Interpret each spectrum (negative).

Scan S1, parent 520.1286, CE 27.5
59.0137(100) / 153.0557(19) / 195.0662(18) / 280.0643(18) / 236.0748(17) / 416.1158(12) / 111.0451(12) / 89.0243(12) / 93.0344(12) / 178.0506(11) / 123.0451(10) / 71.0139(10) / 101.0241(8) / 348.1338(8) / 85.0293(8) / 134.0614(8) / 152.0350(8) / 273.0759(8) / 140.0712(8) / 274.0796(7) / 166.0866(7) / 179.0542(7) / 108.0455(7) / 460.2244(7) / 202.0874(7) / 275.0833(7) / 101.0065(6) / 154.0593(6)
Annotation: Low-mass fragments fit 153.0557 C8H9O3-, 123.0451 C7H7O2-, 111.0451 C6H7O2-, 108.0455 C6H6NO-, 93.0344 C6H5O-, 89.0243 C3H5O3-, 85.0293 C4H5O2-, 71.0139 C3H3O2-, 59.0137 C2H3O2-. No formula scored well. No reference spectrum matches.

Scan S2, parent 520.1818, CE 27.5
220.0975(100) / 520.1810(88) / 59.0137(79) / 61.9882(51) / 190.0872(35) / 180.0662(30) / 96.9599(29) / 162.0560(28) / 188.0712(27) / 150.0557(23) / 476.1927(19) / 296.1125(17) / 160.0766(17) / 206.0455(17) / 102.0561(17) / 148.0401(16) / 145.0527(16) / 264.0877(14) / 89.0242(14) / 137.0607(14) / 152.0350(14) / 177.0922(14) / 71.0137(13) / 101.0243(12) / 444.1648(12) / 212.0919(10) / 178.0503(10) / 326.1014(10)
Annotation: Neutral losses: CO2 to 476.1927. Low-mass fragments fit 145.0527 C7H5N4-, 102.0561 C4H8NO2-, 101.0243 C4H5O3-, 89.0242 C3H5O3-, 71.0137 C3H3O2-, 59.0137 C2H3O2-. Formula candidates: C19H31N5O10P-, score 0.21. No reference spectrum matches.

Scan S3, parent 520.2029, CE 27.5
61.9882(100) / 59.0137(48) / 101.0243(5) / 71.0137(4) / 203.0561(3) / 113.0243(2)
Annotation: Formula candidates: C22H34NO13-, score 0.73. Under C22H34NO13-: assigned ions: 101.0243 C4H5O3-, 71.0137 C3H3O2-, 59.0137 C2H3O2-. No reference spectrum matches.

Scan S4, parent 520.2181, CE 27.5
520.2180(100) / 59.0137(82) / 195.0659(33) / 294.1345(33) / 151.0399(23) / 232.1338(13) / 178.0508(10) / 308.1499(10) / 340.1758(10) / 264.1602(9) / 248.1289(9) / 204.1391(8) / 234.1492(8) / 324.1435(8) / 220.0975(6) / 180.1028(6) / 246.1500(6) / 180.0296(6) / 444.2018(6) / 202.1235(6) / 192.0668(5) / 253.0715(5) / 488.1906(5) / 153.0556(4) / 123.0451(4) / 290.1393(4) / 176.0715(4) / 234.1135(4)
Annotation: Low-mass fragments fit 123.0451 C7H7O2-, 59.0137 C2H3O2-. No formula scored well. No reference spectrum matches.

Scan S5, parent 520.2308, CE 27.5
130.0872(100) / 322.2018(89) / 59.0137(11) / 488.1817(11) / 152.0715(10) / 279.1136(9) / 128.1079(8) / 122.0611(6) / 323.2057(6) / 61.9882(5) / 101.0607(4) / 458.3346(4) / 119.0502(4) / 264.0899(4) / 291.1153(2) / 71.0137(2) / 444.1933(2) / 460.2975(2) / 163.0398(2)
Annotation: Low-mass fragments fit 130.0872 C6H12NO2-, 128.1079 C7H14NO-, 122.0611 C7H8NO-, 59.0137 C2H3O2-. No formula scored well. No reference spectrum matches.

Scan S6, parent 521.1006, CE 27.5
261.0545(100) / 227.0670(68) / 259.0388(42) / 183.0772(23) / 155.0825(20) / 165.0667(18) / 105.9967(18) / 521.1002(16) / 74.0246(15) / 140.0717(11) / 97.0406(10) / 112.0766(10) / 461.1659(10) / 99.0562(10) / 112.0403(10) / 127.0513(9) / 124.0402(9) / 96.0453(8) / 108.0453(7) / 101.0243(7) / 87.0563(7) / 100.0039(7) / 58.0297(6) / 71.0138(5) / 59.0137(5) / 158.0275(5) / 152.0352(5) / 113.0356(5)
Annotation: Formula candidates: C19H18FN8O7S-, score 0.90. The first would be C19H19FN8O7S as [M-H]-. Under C19H18FN8O7S-: main product ions: 155.0825 C7H11N2O2-, 152.0352 C7H6NO3-, 140.0717 C7H10NO2-, 127.0513 C5H7N2O2-, 124.0402 C6H6NO2-, 113.0356 C4H5N2O2-, 112.0766 C6H10NO-, 112.0403 C5H6NO2-, 108.0453 C6H6NO-, 105.9967 C2H4NO2S-, 101.0243 C4H5O3-, 100.0039 C3H2NO3-, 99.0562 C4H7N2O-, 97.0406 C4H5N2O-, 96.0453 C5H6NO-, 87.0563 C3H7N2O-, 74.0246 C2H4NO2-, 71.0138 C3H3O2-, 59.0137 C2H3O2-, 58.0297 C2H4NO-. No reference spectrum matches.

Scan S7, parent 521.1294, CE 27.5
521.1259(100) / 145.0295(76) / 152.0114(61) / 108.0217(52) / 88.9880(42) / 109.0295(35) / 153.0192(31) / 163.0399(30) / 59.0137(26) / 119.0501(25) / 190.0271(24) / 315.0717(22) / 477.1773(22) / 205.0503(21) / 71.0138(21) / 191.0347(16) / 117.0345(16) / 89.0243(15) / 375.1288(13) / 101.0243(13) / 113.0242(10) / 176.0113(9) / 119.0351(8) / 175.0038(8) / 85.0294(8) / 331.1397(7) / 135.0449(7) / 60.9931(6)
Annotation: Low-mass fragments fit 119.0501 C8H7O-, 119.0351 C4H7O4-, 117.0345 C8H5O-, 113.0242 C5H5O3-, 109.0295 C6H5O2-, 101.0243 C4H5O3-, 89.0243 C3H5O3-, 85.0294 C4H5O2-, 71.0138 C3H3O2-, 59.0137 C2H3O2-. No formula scored well. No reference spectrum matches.

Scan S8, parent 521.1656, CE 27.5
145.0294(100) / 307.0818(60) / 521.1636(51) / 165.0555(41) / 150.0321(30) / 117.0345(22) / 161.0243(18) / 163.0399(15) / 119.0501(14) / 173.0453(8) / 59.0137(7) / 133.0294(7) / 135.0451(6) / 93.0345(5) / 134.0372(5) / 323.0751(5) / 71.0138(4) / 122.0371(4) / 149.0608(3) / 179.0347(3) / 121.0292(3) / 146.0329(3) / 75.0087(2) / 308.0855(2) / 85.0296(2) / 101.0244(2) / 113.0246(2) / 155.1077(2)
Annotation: Low-mass fragments fit 119.0501 C8H7O-, 117.0345 C8H5O-, 93.0345 C6H5O-, 59.0137 C2H3O2-. No formula scored well. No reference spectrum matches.

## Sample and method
Source given for the study: Osmanthus fragrans
MS platform: Q Exactive
Data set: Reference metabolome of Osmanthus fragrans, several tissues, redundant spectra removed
